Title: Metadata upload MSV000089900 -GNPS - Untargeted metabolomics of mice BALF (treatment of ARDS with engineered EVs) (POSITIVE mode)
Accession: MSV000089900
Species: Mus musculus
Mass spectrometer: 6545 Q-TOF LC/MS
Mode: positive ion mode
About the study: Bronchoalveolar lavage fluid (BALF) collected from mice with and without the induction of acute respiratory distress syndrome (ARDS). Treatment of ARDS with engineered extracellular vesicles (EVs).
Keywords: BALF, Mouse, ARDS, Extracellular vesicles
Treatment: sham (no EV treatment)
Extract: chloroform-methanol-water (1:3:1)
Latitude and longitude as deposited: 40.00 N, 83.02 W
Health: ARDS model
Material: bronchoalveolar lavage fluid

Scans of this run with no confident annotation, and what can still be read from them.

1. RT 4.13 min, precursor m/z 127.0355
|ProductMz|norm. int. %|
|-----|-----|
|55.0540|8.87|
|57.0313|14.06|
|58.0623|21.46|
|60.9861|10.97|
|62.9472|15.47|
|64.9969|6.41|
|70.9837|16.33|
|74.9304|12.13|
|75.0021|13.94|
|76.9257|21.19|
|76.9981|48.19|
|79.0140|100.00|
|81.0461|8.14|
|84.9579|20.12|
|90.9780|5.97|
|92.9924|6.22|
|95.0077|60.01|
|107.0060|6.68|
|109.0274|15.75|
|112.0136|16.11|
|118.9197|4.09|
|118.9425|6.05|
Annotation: Probably not a sample metabolite as such: magnesium adduct ion, MgC3H7N2O2+. Estimated probability 0.71.

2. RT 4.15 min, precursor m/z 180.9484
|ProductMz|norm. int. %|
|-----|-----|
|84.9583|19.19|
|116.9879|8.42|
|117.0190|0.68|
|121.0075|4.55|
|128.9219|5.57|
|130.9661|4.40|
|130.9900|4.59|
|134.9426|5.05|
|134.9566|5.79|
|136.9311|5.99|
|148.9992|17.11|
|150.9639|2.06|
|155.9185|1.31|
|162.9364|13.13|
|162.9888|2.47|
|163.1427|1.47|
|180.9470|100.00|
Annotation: Reads as inorganic or metal-containing ion. Estimated probability 0.80.

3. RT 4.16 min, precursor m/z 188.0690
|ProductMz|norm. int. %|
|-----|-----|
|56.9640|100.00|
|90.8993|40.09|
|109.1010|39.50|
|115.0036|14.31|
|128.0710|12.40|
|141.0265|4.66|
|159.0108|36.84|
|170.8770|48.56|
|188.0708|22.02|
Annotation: Tentative composition C9H11NNaO2+. Another ion of the same compound would help confirm this. Some main peaks are unassigned, so the spectrum may be mixed.

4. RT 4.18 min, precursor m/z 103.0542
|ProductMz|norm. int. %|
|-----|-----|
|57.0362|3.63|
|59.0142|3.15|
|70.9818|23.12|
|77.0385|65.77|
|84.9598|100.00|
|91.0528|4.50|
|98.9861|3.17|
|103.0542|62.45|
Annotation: Ion formula C8H7+; adduct and structure open. Possibly formed in the source.

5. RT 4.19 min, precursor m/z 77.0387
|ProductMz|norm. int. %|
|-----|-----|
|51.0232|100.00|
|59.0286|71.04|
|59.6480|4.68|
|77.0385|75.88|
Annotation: Tentative composition C6H5+. Estimated probability 0.84.
Peak formulas, by exact mass: 77.0385 = C6H5+ precursor; 51.0232 = C4H3+ (C2H2 lost)

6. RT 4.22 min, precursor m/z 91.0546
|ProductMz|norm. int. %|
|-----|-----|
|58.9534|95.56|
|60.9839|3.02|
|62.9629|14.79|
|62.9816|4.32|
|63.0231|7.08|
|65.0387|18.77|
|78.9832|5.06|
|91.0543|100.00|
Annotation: Tentative composition C7H7+. Possibly formed in the source.

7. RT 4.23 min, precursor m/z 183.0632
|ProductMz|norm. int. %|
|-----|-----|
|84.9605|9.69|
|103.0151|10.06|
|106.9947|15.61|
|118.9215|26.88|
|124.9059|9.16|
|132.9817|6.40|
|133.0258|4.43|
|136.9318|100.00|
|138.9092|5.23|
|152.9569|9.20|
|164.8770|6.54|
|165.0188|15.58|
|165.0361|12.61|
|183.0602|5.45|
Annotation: Reads as inorganic or metal-containing ion. This scan alone may not settle the call. Estimated probability 0.78.

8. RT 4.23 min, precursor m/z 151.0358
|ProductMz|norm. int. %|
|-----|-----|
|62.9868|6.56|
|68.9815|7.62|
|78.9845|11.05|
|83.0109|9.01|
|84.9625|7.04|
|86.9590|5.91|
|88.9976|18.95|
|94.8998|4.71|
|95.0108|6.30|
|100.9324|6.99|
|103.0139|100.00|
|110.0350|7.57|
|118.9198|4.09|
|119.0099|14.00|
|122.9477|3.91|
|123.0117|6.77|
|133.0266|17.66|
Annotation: Neutral losses: CH4O to 119.0099. Ranked ion formulas (unconfirmed): C3H7N2O5+ (score 0.15, explains 17%). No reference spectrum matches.

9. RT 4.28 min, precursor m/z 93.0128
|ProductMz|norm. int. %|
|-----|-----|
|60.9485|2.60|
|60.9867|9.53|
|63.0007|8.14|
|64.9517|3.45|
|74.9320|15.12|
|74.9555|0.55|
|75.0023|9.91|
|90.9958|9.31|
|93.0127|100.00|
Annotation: Neutral losses: H2O to 75.0023, CH4O to 60.9867. No confident formula. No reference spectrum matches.

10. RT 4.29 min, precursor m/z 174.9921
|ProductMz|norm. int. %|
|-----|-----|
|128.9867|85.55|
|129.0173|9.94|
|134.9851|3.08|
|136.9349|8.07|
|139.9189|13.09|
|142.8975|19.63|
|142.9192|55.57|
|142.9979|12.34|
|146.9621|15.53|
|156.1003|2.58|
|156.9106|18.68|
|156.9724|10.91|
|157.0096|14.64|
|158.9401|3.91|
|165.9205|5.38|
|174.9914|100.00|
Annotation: Reads as inorganic or metal-containing ion. Estimated probability 0.65.

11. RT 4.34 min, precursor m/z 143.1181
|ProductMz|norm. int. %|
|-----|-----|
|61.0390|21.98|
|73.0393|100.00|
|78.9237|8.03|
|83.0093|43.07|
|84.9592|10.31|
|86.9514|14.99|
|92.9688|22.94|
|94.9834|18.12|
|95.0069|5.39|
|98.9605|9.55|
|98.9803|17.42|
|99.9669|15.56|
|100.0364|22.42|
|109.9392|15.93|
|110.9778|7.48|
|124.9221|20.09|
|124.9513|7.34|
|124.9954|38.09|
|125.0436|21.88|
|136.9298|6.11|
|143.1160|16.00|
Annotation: Tentative composition C7H15N2O+. Some main peaks are unassigned, so the spectrum may be mixed.

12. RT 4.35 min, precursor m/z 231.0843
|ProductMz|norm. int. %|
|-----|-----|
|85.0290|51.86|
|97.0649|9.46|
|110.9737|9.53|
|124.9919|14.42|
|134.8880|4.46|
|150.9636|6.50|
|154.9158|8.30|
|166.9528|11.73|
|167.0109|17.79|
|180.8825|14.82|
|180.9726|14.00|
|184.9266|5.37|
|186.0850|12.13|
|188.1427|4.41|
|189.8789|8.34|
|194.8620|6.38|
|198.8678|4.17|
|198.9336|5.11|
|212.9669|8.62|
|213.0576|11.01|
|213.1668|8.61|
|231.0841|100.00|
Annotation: No confident formula. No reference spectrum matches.

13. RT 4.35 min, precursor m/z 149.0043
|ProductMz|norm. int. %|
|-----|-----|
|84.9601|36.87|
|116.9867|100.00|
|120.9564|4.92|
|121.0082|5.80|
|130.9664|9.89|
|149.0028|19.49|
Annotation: Reads as inorganic or metal-containing ion. Estimated probability 0.80.

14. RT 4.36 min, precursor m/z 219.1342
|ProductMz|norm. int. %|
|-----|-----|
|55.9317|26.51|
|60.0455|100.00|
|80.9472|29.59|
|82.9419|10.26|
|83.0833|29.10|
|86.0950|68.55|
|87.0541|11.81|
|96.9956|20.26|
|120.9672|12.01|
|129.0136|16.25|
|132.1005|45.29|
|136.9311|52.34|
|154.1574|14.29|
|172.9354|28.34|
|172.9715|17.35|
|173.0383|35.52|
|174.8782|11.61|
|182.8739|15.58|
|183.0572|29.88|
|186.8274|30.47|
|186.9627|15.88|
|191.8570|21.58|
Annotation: Ion formula C9H19N2O4+; adduct and structure open. This scan alone may not settle the call. Some main peaks are unassigned, so the spectrum may be mixed.

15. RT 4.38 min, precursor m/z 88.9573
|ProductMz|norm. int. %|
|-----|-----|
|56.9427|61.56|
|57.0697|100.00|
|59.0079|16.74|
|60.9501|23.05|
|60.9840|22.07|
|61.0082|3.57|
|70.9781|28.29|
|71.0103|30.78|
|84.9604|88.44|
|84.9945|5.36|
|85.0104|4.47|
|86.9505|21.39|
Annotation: Reads as inorganic or metal-containing ion. Estimated probability 0.80.
